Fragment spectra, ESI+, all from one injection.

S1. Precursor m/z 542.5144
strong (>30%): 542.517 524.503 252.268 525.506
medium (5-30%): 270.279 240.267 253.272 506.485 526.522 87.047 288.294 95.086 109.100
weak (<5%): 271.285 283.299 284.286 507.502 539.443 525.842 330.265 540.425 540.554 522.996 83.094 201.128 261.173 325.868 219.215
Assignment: Mass differences fit H2O to 524.503. By mass alone: 95.086 C7H11+. Eluted at 9.4 min.

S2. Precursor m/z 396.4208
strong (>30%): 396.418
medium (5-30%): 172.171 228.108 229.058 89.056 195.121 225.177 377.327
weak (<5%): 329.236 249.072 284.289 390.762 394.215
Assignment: Ion formula probably C26H54NO+. A better scan would help confirm this. Eluted at 9.4 min.

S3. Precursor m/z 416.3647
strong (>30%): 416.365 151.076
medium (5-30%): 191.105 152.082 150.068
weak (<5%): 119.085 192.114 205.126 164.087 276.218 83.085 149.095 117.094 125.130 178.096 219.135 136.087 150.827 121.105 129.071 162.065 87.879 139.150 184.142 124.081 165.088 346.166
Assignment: By mass alone: 151.076 C9H11O2+, 119.085 C9H11+. Ranked ion formulas (unconfirmed): C24H51NO2P+, score 0.12. Eluted at 9.4 min.

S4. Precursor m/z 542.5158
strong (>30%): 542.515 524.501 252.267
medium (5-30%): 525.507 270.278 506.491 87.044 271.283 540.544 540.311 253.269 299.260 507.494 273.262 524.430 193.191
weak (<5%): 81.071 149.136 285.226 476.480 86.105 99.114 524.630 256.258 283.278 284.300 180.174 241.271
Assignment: Probably Cer 33:0;O3, C33H67NO4, as [M+H]+. (p = 0.75). Eluted at 9.4 min.
Peak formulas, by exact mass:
- 87.044 C4H7O2+
- 180.174 C12H22N+
- 252.267 C17H34N+
- 270.278 C17H36NO+
- 476.480 C32H62NO+ (CH6O3 lost)
- 506.491 C33H64NO2+ (2 H2O lost)
- 524.501 C33H66NO3+ (H2O lost)
- 542.515 precursor

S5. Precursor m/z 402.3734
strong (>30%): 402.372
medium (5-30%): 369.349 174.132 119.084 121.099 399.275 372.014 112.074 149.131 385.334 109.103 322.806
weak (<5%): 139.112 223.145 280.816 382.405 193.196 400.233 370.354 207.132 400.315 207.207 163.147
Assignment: Ion formula probably C27H48NO+. Eluted at 9.4 min.

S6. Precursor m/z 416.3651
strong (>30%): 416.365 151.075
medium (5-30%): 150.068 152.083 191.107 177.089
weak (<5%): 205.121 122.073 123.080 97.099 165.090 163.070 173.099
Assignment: Ranked ion formulas (unconfirmed): C24H51NO2P+, score 0.12. Eluted at 9.4 min.

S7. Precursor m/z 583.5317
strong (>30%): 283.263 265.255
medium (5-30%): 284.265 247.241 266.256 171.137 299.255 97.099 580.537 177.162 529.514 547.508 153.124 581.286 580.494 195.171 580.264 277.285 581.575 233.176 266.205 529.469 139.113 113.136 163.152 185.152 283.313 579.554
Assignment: Composition C36H71O5+; not identified further. A better scan would help confirm this. (p = 0.96). Eluted at 9.5 min.
Peak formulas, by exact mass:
- 171.137 C10H19O2+
- 233.176 C12H25O4+
- 247.241 C18H31+
- 283.263 C18H35O2+
- 547.508 C36H67O3+ (2 H2O lost)

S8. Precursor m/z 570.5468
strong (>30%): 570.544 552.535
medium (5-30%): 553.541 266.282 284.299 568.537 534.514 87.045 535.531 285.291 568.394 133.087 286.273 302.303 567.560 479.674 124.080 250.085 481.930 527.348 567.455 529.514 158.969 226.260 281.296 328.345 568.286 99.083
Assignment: Ion formula probably C35H72NO4+. Eluted at 9.6 min.

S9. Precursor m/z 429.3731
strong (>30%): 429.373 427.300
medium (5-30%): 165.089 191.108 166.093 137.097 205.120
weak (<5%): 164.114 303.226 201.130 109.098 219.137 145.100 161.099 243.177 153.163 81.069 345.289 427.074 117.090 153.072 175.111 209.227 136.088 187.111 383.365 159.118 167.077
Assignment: Composition C29H49O2+; not identified further. Eluted at 9.7 min.

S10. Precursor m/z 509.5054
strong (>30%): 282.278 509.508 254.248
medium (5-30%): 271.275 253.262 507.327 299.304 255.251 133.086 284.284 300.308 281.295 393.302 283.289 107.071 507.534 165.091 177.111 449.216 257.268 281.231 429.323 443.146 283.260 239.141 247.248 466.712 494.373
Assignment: By mass alone: 133.086 C6H13O3+. Ranked ion formulas (unconfirmed): C32H65N2O2+, score 0.20. Eluted at 9.7 min.

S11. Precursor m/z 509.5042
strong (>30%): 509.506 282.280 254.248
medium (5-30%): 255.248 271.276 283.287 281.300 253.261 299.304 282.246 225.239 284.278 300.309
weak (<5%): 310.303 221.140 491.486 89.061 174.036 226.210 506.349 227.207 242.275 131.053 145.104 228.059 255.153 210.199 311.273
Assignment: Ion formula probably C32H65N2O2+. A better scan would help confirm this. (p = 0.77). Eluted at 9.7 min.
Candidates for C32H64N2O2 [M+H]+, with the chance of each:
- N-[2-(tetradecanoylamino)ethyl]hexadecanamide, CCCCCCCCCCCCCCCC(=O)NCCNC(=O)CCCCCCCCCCCCC 0.11
- N-[4-(tetradecanoylamino)butyl]tetradecanamide, CCCCCCCCCCCCCC(=O)NCCCCNC(=O)CCCCCCCCCCCCC 0.03
- none of these 0.86
Peak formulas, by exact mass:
- 254.248 C16H32NO+
- 282.280 C18H36NO+
- 299.304 C18H39N2O+
- 509.506 precursor

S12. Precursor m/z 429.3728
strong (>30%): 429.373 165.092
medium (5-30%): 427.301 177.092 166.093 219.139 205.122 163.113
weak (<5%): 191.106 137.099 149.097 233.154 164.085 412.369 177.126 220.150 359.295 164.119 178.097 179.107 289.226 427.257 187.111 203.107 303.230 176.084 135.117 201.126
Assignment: Composition C29H49O2+; not identified further. A better scan would help confirm this. Eluted at 9.7 min.

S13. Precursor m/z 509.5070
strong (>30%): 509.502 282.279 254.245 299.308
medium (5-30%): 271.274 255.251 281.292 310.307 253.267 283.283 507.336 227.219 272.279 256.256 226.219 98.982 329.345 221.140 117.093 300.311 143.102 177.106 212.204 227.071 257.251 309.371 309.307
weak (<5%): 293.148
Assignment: Ion formula probably C32H65N2O2+. A better scan would help confirm this. Eluted at 9.7 min.

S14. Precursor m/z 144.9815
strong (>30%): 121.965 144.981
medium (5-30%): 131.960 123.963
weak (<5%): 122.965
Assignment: Reads as inorganic or metal-containing ion. (p = 0.80). Eluted at 9.8 min.

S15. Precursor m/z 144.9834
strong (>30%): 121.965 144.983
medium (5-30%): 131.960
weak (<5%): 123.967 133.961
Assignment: Ion formula probably C5H2N2NaS+. A better scan would help confirm this. Much of the strong signal is not assigned to this ion. Eluted at 9.8 min.

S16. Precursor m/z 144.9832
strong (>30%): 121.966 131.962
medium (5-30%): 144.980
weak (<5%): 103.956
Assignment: Reads as chromium adduct ion (CrC2H7NO3+). (p = 0.86). Eluted at 9.8 min.

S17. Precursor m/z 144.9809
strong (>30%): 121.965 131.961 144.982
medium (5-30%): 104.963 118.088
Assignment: Reads as inorganic or metal-containing ion. (p = 0.65). Eluted at 9.9 min.

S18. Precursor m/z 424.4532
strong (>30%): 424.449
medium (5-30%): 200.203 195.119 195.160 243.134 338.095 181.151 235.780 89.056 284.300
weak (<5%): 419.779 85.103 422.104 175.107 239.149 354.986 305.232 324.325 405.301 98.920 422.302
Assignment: Ion formula probably C28H58NO+. A better scan would help confirm this. Eluted at 9.9 min.

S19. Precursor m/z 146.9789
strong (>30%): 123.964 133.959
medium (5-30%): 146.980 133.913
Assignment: Reads as inorganic or metal-containing ion. (p = 0.80). Eluted at 10.0 min.

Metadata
Species: Homo sapiens
Mass spectrometer: maXis impact HD
Study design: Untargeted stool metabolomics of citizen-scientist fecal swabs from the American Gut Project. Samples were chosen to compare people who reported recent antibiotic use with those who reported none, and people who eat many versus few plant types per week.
Extract: 90% ethanol-water
Method: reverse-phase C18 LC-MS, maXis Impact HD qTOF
Material: stool (fecal swab)
Dataset: American Gut Phase 1 - Metabolomics
